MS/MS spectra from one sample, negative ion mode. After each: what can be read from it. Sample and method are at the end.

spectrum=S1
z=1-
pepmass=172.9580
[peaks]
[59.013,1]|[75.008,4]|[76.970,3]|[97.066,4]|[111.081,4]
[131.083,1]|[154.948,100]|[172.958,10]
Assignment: Reads as inorganic or metal-containing ion. tR 31.8 min.

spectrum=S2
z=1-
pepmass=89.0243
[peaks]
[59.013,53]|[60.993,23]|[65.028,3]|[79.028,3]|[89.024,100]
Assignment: Best ion formula, uncertain: C3H5O3-. tR 32.0 min.
Peak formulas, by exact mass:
- 59.013 = C2H3O2-
- 60.993 = CHO3-
- 89.024 = C3H5O3- precursor

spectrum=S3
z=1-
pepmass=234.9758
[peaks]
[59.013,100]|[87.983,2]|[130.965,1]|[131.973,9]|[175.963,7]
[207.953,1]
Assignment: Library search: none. Candidate ion formulas, none certain: C6H4ClN2O6-, score 0.38. Fragments with one fitting formula: 59.013 C2H3O2-. tR 32.1 min.

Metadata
Organism or sample type: Mus musculus
MS platform: Thermo Exactive Plus Orbitrap
Study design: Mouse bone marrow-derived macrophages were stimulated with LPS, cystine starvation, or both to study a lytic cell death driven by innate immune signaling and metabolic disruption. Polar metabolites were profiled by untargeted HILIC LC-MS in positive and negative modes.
Run details: genotype: wild type; treatment: cystine starvation plus LPS; material: bone marrow-derived macrophages; time: 9 h; method: HILIC, negative mode
Data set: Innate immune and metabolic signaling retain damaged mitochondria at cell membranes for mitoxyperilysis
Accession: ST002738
